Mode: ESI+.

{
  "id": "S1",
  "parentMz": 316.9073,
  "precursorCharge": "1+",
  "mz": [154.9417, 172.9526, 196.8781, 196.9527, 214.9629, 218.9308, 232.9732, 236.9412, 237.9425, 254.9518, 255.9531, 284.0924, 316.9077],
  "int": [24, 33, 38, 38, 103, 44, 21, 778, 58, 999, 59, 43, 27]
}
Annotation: Reads as inorganic or metal-containing ion. Estimated probability 0.80. RT = 0.3 min

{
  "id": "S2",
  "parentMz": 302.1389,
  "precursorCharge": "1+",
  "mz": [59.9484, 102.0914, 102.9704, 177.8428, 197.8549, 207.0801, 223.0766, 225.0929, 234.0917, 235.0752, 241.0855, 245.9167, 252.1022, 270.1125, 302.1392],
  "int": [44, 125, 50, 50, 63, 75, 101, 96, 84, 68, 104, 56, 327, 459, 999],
  "label": ["", "C5H12NO+", "", "", "", "C15H11O+ (loss of C2H9NO3)", "", "", "C16H12NO+ (loss of CH8O3)", "C16H11O2+ (loss of CH9NO2)", "C15H13O3+ (loss of C2H7NO)", "", "C16H14NO2+ (loss of CH6O2)", "C16H16NO3+ (loss of CH4O)", "precursor"]
}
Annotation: C17H20NO4+; most likely C17H19NO4 as [M+H]+. No structure assigned. Estimated probability 0.88. RT = 0.6 min.
Chance of each structure for C17H19NO4 [M+H]+: Crinamine, COC1C=CC23c4cc5c(cc4CN(CC2O)C3C1)OCO5 39%; COC12C3=CC(O)CC1c1cc4c(cc1CN2CC3)OCO4 13%; COC1c2cc3c(cc2C24C=CC(O)CC2N1CC4)OCO3 6%; not listed 42%

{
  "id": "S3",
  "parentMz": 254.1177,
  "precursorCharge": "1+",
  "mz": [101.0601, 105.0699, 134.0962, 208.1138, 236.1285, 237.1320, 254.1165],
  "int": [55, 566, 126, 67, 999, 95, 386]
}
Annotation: Small ions: 134.0962 C9H12N+, 105.0699 C8H9+, 101.0601 C5H9O2+. RT = 0.8 min

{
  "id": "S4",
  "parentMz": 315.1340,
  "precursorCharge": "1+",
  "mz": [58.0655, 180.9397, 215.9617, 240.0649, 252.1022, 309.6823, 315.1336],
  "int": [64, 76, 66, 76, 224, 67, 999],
  "label": ["C3H8N+", "", "", "C14H10NO3+ (loss of C3H9NO)", "C16H14NO2+ (loss of CH5NO2)", "", "precursor"]
}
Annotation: Best ion formula, uncertain: C17H19N2O4+. Estimated probability 0.74. RT = 1.2 min

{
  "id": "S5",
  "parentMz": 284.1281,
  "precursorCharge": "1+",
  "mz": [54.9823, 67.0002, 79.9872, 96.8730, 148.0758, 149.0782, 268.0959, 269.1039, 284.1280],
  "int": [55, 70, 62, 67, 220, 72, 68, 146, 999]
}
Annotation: Composition C17H18NO3+; not identified further. RT = 1.6 min

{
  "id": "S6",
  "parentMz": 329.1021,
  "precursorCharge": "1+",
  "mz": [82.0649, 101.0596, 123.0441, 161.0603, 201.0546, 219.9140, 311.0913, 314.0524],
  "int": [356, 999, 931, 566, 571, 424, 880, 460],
  "label": ["", "C5H9O2+", "C7H7O2+", "C10H9O2+", "C12H9O3+", "", "C18H15O5+ (loss of H2O)", ""]
}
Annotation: Best ion formula, uncertain: C18H17O6+. Estimated probability 0.85. RT = 2.1 min.
Chance of each structure for C18H16O6 [M+H]+: Americanin D, O=CC=Cc1cc(O)c2c(c1)C(CO)C(c1ccc(O)c(O)c1)O2 14%; not listed 86%

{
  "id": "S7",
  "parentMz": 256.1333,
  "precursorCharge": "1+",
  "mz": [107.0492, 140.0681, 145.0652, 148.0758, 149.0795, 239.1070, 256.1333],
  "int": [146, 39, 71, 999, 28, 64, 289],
  "label": ["C7H7O+", "", "C10H9O+", "C9H10NO+", "", "C16H15O2+ (loss of NH3)", "precursor"]
}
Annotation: [M+H]+ of C16H17NO2; a weak lead is Oc1cccc(CC2NCCc3cc(O)ccc32)c1 or something close to it. Class: Isoquinolines and derivatives. Estimated probability 0.51. RT = 2.1 min.
Chance of each structure for C16H17NO2 [M+H]+: Oc1cccc(CC2NCCc3cc(O)ccc32)c1 15%; Oc1cccc(CC2NCCc3ccc(O)cc32)c1 (in silico) 6%; not listed 79%

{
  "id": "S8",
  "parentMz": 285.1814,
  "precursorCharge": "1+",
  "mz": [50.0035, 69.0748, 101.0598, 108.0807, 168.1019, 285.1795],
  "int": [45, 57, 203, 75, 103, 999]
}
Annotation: Small ions: 108.0807 C7H10N+, 101.0598 C5H9O2+. Formula candidates: C14H25N2O4+ (score 0.10, explains 70%). RT = 2.3 min

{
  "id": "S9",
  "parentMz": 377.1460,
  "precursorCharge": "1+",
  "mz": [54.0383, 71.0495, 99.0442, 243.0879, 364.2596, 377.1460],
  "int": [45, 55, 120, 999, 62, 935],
  "label": ["", "C4H7O+", "C5H7O2+", "C12H11N4O2+", "", "precursor"]
}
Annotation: Likely Riboflavin, Cc1cc2nc3c(=O)[nH]c(=O)nc-3n(CC(O)C(O)C(O)CO)c2cc1C or a close isomer (C17H20N4O6, [M+H]+). Estimated probability 0.83. RT = 2.5 min.
Chance of each structure for C17H20N4O6 [M+H]+: Riboflavin, Cc1cc2nc3c(=O)[nH]c(=O)nc-3n(CC(O)C(O)C(O)CO)c2cc1C 48%; Cc1ccc2c(nc3c(=O)[nH]c(=O)nc-3n2CC(O)C(O)C(O)CO)c1C 22%; Cc1ccc2nc3c(=O)[nH]c(=O)nc-3n(CC(O)C(O)C(O)CO)c2c1C 4%; not listed 26%

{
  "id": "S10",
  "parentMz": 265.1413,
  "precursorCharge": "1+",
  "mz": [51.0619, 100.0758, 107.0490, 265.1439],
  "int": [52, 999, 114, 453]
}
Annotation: Best ion formula, uncertain: C13H22NaO4+. Another ion of the same compound would help confirm this. Much of the strong signal is not assigned to this ion. RT = 2.5 min

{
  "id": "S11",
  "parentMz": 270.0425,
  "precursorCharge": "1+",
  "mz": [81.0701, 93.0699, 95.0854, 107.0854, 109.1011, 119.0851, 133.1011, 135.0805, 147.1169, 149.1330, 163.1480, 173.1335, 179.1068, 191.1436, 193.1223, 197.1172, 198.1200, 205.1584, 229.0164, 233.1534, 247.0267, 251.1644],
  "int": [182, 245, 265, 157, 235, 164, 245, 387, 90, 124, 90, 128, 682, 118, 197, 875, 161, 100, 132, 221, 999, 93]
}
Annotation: Small ions: 135.0805 C9H11O+, 119.0851 C9H11+, 107.0854 C8H11+, 95.0854 C7H11+, 93.0699 C7H9+, 81.0701 C6H9+. RT = 2.7 min

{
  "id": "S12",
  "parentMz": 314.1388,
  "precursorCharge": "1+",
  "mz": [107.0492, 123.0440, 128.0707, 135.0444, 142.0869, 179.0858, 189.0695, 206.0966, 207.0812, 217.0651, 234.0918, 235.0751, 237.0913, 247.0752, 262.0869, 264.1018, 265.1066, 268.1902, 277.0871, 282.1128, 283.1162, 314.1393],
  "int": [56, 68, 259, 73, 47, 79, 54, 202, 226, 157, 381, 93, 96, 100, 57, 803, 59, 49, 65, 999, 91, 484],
  "label": ["C7H7O+", "C7H7O2+", "C6H10NO2+", "C8H7O2+", "C7H12NO2+", "C14H11+", "C15H9+", "C15H12N+", "C15H11O+", "C16H9O+ (loss of C2H11NO3)", "C16H12NO+ (loss of C2H8O3)", "C16H11O2+ (loss of C2H9NO2)", "C16H13O2+ (loss of C2H7NO2)", "C17H11O2+ (loss of CH9NO2)", "C17H12NO2+ (loss of CH8O2)", "C17H14NO2+ (loss of CH6O2)", "", "", "", "C17H16NO3+ (loss of CH4O)", "", "precursor"]
}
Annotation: [M+H]+ of C18H19NO4; best candidate, uncertain: Erythrinine, COC1C=CC2=CCN3CC(O)c4cc5c(cc4C23C1)OCO5. Estimated probability 0.56. RT = 2.7 min.
Chance of each structure for C18H19NO4 [M+H]+: Erythrinine, COC1C=CC2=CCN3CC(O)c4cc5c(cc4C23C1)OCO5 56%; not listed 44%

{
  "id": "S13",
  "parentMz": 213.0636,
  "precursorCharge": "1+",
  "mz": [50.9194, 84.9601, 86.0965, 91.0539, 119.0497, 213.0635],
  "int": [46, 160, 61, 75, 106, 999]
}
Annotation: Composition C10H10N2NaO2+; not identified further. Another ion of the same compound would help confirm this. RT = 2.8 min

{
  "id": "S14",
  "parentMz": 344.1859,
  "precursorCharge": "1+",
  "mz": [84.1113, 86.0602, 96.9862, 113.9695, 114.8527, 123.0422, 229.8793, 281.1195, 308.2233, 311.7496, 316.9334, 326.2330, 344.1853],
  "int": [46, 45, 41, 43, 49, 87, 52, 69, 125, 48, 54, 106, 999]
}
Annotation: Best ion formula, uncertain: C20H26NO4+. A better scan would help confirm this. RT = 2.9 min

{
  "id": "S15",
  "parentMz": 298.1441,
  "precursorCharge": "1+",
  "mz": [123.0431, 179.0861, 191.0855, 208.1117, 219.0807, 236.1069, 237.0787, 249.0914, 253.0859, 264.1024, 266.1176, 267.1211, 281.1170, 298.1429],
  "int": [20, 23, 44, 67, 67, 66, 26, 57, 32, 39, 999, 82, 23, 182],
  "label": ["", "", "C15H11+", "C15H14N+ (loss of C3H6O3)", "C16H11O+ (loss of C2H9NO2)", "C16H14NO+ (loss of C2H6O2)", "", "C17H13O2+ (loss of CH7NO)", "", "", "C17H16NO2+ (loss of CH4O)", "", "", "precursor"]
}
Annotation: [M+H]+ of C18H19NO3; best candidate, uncertain: Erythraline, COC1C=CC2=CCN3CCc4cc5c(cc4C23C1)OCO5. Estimated probability 0.65. RT = 3.0 min.
Chance of each structure for C18H19NO3 [M+H]+: Erythraline, COC1C=CC2=CCN3CCc4cc5c(cc4C23C1)OCO5 65%; not listed 35%

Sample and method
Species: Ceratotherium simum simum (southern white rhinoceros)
Acquired on: Q Exactive
Sex: female
Extract: methanol-water (1:1)
Setting: zoo
Health: healthy
Latitude and longitude as deposited: 32.88 N, 117.23 W
Method: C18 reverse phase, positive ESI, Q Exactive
Material: feces
Title: SD Zoo - Rhino fecal samples 2019
MassIVE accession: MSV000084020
